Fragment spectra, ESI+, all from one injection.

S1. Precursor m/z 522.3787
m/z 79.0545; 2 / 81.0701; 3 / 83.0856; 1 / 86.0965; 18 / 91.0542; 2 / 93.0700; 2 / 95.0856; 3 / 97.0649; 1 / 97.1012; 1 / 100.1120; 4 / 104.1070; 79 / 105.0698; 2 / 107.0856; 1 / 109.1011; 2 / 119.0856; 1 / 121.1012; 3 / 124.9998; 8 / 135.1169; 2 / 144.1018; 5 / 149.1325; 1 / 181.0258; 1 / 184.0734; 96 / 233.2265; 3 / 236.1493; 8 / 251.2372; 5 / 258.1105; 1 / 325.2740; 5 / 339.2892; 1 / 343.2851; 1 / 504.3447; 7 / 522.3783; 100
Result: By mass alone: 104.1070 C5H14NO+, 86.0965 C5H12N+. Possible markers: 104.1070 (choline). Eluted at 9.4 min.

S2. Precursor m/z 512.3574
m/z 81.0702; 4 (C6H9+) / 91.9033; 7 / 95.0855; 9 (C7H11+) / 98.9842; 5 / 104.1070; 22 (C5H14NO+) / 105.1103; 5 / 106.1125; 4 / 110.9362; 5 / 140.0684; 53 (C5H11NNaO2+) / 184.0585; 6 (C6H11NNaO4+) / 184.0730; 25 / 185.0768; 10 / 186.0775; 11 / 315.2791; 9 / 340.2932; 18 / 356.8914; 5 / 391.2823; 100 (C22H40NaO4+ loss of C4H11NO3) / 409.2924; 26 (C22H42NaO5+ loss of C4H9NO2) / 425.2880; 21 (C22H42NaO6+ loss of C4H9NO) / 512.3563; 52 (precursor)
Result: Tentative composition C26H51NNaO7+. Another ion of the same compound would help confirm this. Eluted at 9.4 min.

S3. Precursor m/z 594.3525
m/z 81.0705; 9 (C6H9+) / 83.0857; 5 (C6H11+) / 86.0966; 12 (C5H12N+) / 88.0518; 5 / 91.9070; 6 / 95.0859; 5 (C7H11+) / 104.1071; 100 (C5H14NO+) / 123.1173; 7 (C9H15+) / 123.1490; 7 / 130.0500; 12 (C5H8NO3+) / 134.0811; 14 (C5H12NO3+) / 144.0655; 26 (C6H10NO3+) / 146.9819; 18 (C2H5NaO4P+) / 169.1850; 5 / 184.0734; 7 / 190.0710; 18 / 453.3912; 8 / 535.2778; 59 (C27H45NaO7P+ loss of C3H9N)
Result: Likely formula C30H54NO7P ([M+Na]+, ion C30H54NNaO7P+). Class: Glycerophospholipids. Eluted at 9.4 min.

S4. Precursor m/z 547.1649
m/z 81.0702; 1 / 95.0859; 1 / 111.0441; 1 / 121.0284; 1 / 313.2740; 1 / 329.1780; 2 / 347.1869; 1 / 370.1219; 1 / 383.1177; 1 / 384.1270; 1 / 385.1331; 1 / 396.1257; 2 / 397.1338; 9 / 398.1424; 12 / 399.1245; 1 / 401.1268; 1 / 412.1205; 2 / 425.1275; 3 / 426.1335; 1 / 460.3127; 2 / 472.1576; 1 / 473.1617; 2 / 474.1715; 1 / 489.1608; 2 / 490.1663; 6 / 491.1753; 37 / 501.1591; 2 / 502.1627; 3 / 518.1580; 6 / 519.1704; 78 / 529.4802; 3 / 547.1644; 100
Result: Losses from the precursor: CO to 519.1704. Ranked ion formulas (unconfirmed): C28H27N4O6S+ 0.27. Eluted at 9.4 min.

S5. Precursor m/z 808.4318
m/z 83.0493; 100 (C5H7O+) / 87.0443; 2 / 101.0598; 29 (C5H9O2+) / 155.0701; 4 / 169.0860; 24 (C9H13O3+) / 183.1017; 20 (C10H15O3+) / 184.0737; 2 / 187.0967; 6 (C9H15O4+) / 201.1123; 6 (C10H17O4+) / 205.1082; 1 / 255.1239; 1 / 269.1384; 4 / 283.1537; 2 / 287.1489; 4 / 301.1654; 1 / 305.1600; 1 / 373.1867; 2 / 387.2007; 2
Result: Likely formula C38H62O17 ([M+NH4]+, ion C38H66NO17+). Eluted at 9.5 min.

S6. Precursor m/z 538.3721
m/z 114.0889; 1 / 140.0683; 60 (C5H11NNaO2+) / 184.0732; 6 / 185.0769; 2 / 186.0780; 1 / 417.2979; 100 (C24H42NaO4+ loss of C4H11NO3) / 421.2916; 4 (C23H42NaO5+ loss of C5H11NO2) / 435.3080; 38 (C24H44NaO5+ loss of C4H9NO2) / 451.3029; 14 (C24H44NaO6+ loss of C4H9NO) / 477.2331; 1 / 479.2974; 1 / 538.3716; 37 (precursor)
Result: Tentative composition C28H53NNaO7+. Another ion of the same compound would help confirm this. Eluted at 9.5 min.

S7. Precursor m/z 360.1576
m/z 81.0701; 2 / 91.9064; 2 / 105.0336; 41 (C7H5O+) / 121.0650; 11 (C8H9O+) / 130.0652; 5 (C9H8N+) / 135.0442; 17 (C8H7O2+) / 147.0805; 1 / 159.0808; 2 / 163.0756; 100 (C10H11O2+ loss of C13H11NO) / 167.0731; 2 / 197.0964; 2 / 206.0963; 7 (C15H12N+ loss of C8H10O3) / 208.1120; 1 / 215.1086; 2 / 234.0922; 2 / 243.1018; 2 / 252.1037; 9 / 270.0912; 2 / 273.1156; 6 / 274.1230; 2 / 283.1364; 3 / 284.1074; 2 / 285.1153; 6 / 286.1227; 4 (C20H16NO+ loss of C3H6O2) / 287.1298; 5 / 299.1312; 4 / 300.1395; 2 / 313.1098; 19 (C21H15NO2+•) / 314.1193; 2 / 314.1542; 16 (C22H20NO+ loss of CH2O2) / 315.1641; 2 / 316.1702; 3 / 331.1211; 2 / 332.1661; 1 / 342.1487; 10 (C23H20NO2+ loss of H2O) / 360.1599; 92 (precursor)
Result: Tentative composition C23H22NO3+. Eluted at 9.5 min.

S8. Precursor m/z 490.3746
m/z 81.0701; 1 / 86.0966; 3 / 95.0857; 1 / 104.1071; 86 (C5H14NO+) / 118.0862; 4 (C5H12NO2+) / 132.1019; 18 (C6H14NO2+) / 200.1308; 3 / 201.1344; 1 / 252.1443; 15 (C10H22NO6+) / 269.2007; 1 / 270.2052; 2 / 337.2646; 2 / 338.2683; 3 / 428.3733; 1 / 433.2686; 1 / 472.3654; 9 (C26H50NO6+ loss of H2O) / 490.3746; 100 (precursor)
Result: [M+H]+ of C26H51NO7; probably LDGCC 16:0, CCCCCCCCCCCCCCCC(=O)OCC(O)COC(OCC[N+](C)(C)C)C(=O)[O-] or a near isomer. Eluted at 9.5 min.
Ranked candidates for C26H51NO7 [M+H]+: LDGCC 16:0, CCCCCCCCCCCCCCCC(=O)OCC(O)COC(OCC[N+](C)(C)C)C(=O)[O-] 22% | not listed 78%

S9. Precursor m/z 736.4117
m/z 83.0494; 100 (C5H7O+) / 101.0598; 37 (C5H9O2+) / 119.0703; 1 / 183.1017; 33 (C10H15O3+) / 201.1122; 11 (C10H17O4+) / 219.1228; 2 / 236.1489; 2 / 283.1541; 5 (C15H23O5+) / 301.1648; 6 (C15H25O6+) / 319.1756; 2 / 401.2181; 2
Result: Tentative composition C35H62NO15+. Eluted at 9.5 min.

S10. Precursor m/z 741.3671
m/z 78.0626; 1 / 91.9040; 1 / 123.0415; 3 (C5H8NaO2+) / 133.1013; 1 / 223.0943; 39 (C10H16NaO4+) / 241.1048; 15 (C10H18NaO5+) / 241.9317; 1 / 323.1468; 57 (C15H24NaO6+) / 341.1574; 14 (C15H26NaO7+) / 423.1990; 29 (C20H32NaO8+) / 423.2535; 2 / 441.2097; 15 (C20H34NaO9+) / 523.2520; 16 / 541.2593; 7 / 623.3025; 8 (C30H48NaO12+ loss of C5H10O3) / 641.3174; 6 / 682.5378; 4 / 741.3670; 100 (precursor)
Result: Likely formula C35H58O15 ([M+Na]+, ion C35H58NaO15+). Eluted at 9.5 min.

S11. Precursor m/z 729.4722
m/z 75.0444; 100 (C3H7O2+) / 81.0701; 9 (C6H9+) / 83.0495; 6 (C5H7O+) / 85.0286; 17 (C4H5O2+) / 91.0543; 4 (C7H7+) / 93.0700; 17 (C7H9+) / 95.0491; 9 (C6H7O+) / 95.0855; 5 (C7H11+) / 105.0700; 13 (C8H9+) / 107.0856; 10 (C8H11+) / 109.1014; 11 (C8H13+) / 111.0442; 5 (C6H7O2+) / 119.0856; 19 (C9H11+) / 121.1013; 7 (C9H13+) / 129.0547; 7 (C6H9O3+) / 131.0854; 7 (C10H11+) / 133.1012; 12 (C10H13+) / 135.1172; 6 (C10H15+) / 143.0857; 7 (C11H11+) / 145.1013; 24 (C11H13+) / 147.1168; 5 (C11H15+) / 157.1014; 17 (C12H13+) / 159.1169; 9 (C12H15+) / 169.1012; 7 (C13H13+) / 171.1169; 9 (C13H15+) / 173.1327; 6 (C13H17+) / 181.1012; 4 / 183.1172; 7 (C14H15+) / 185.1327; 4 / 195.1170; 6 (C15H15+) / 197.1325; 7 (C15H17+) / 199.1483; 5 (C15H19+) / 207.1177; 4 (C16H15+) / 209.1326; 8 (C16H17+) / 211.1481; 5 (C16H19+) / 221.1331; 5 (C17H17+)
Result: Tentative composition C46H65O7+. Eluted at 9.5 min.

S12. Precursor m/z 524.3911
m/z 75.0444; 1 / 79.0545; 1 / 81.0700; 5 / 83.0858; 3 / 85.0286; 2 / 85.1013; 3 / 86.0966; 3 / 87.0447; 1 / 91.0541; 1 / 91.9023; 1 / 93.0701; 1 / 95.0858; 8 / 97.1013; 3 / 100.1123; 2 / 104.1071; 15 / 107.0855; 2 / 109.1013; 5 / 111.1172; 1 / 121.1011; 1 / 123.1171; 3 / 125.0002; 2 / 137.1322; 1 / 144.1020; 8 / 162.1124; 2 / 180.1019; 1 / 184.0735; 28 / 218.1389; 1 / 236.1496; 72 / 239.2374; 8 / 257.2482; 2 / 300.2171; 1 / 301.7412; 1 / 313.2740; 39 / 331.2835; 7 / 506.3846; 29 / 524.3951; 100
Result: By mass alone: 144.1020 C7H14NO2+, 109.1013 C8H13+, 104.1071 C5H14NO+, 95.0858 C7H11+, 81.0700 C6H9+. Possible markers: 104.1071 (choline). Eluted at 9.5 min.

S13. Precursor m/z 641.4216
m/z 93.0698; 26 (C7H9+) / 105.0700; 28 (C8H9+) / 107.0855; 46 (C8H11+) / 119.0855; 40 (C9H11+) / 121.1013; 45 (C9H13+) / 125.0962; 21 (C8H13O+) / 131.0855; 16 (C10H11+) / 133.1011; 34 (C10H13+) / 143.0856; 36 (C11H11+) / 145.1015; 33 (C11H13+) / 147.0807; 17 (C10H11O+) / 149.0962; 40 (C10H13O+) / 151.0755; 22 (C9H11O2+) / 157.1015; 51 (C12H13+) / 159.1170; 35 (C12H15+) / 163.1118; 22 (C11H15O+) / 165.0910; 50 (C10H13O2+) / 169.1012; 28 (C13H13+) / 171.1168; 40 (C13H15+) / 173.1329; 16 (C13H17+) / 183.1167; 28 (C14H15+) / 185.1322; 16 (C14H17+) / 195.1174; 26 (C15H15+) / 197.1325; 27 (C15H17+) / 203.1437; 44 (C14H19O+) / 207.1167; 19 (C16H15+) / 207.1383; 20 (C13H19O2+) / 209.1328; 20 (C16H17+) / 211.1483; 19 (C16H19+) / 215.1435; 43 (C15H19O+) / 221.1533; 71 (C14H21O2+) / 223.1484; 20 (C17H19+) / 251.1799; 16 (C19H23+) / 263.1792; 16 (C20H23+) / 549.3575; 98 (C35H49O5+ loss of C7H8) / 641.4196; 100 (precursor)
Result: Composition C42H57O5+; not identified further. Class: Prenol lipids. Eluted at 9.6 min.
Ranked candidates for C42H58O6 [M+H-H2O]+: Fucoxanthin, CC(=O)OC1CC(C)(C)C(=C=CC(C)=CC=CC(C)=CC=CC=C(C)C=CC=C(C)C(=O)CC23OC2(C)CC(O)CC3(C)C)C(C)(O)C1 23% | not listed 77%

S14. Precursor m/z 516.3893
m/z 81.0701; 2 / 83.0857; 2 / 84.0809; 2 / 89.0235; 1 / 95.0857; 2 / 97.1012; 2 / 100.0757; 5 (C5H10NO+) / 104.1070; 6 (C5H14NO+) / 109.1014; 1 / 118.0863; 26 (C5H12NO2+) / 132.1018; 2 / 160.0969; 2 / 216.1231; 3 / 234.1334; 1 / 252.1443; 85 (C10H22NO6+) / 436.3790; 4 (C27H50NO3+ loss of CH4O4) / 454.3888; 7 (C27H52NO4+ loss of CH2O3) / 498.3791; 44 (C28H52NO6+ loss of H2O) / 516.3895; 100 (precursor)
Result: [M+H]+ of C28H53NO7; a weak lead is LDGCC 18:1, CCCCCCCCC=CCCCCCCCC(=O)OCC(O)COC(OCC[N+](C)(C)C)C(=O)[O-] or something close to it. Eluted at 9.6 min.
Ranked candidates for C28H53NO7 [M+H]+: LDGCC 18:1, CCCCCCCCC=CCCCCCCCC(=O)OCC(O)COC(OCC[N+](C)(C)C)C(=O)[O-] 14% | not listed 86%

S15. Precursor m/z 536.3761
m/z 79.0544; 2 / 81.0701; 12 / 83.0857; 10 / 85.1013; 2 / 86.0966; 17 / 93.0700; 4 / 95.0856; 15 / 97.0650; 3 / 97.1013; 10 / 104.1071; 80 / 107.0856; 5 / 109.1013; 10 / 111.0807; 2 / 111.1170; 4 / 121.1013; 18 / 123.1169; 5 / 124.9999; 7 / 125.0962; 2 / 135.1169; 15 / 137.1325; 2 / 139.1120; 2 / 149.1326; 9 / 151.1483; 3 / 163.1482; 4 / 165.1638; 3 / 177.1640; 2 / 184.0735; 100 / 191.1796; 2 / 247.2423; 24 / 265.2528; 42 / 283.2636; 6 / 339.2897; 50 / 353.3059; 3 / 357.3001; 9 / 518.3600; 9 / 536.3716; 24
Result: By mass alone: 149.1326 C11H17+, 135.1169 C10H15+, 123.1169 C9H15+, 121.1013 C9H13+, 109.1013 C8H13+, 107.0856 C8H11+, 104.1071 C5H14NO+, 97.1013 C7H13+, 95.0856 C7H11+, 86.0966 C5H12N+, 83.0857 C6H11+, 81.0701 C6H9+. Possible markers: 104.1071 (choline). Ranked ion formulas (unconfirmed): C31H54NO4S+ 0.19; C34H50NO4+ 0.09. Eluted at 9.6 min.

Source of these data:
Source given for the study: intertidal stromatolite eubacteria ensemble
MS platform: Q Exactive
Study design: Stromatolite samples from an intertidal pool were profiled by LC-MS/MS for natural products. Four subsamples (flags) were extracted, and one bulk extract was separated into C18 flash chromatography fractions.
Preparation in this study: Stromatolite extracts and Combiflash C18 fractions analysed by LC-MS/MS on a Q Exactive.
Flag: 7
Setting: intertidal pool
Material: stromatolite
Data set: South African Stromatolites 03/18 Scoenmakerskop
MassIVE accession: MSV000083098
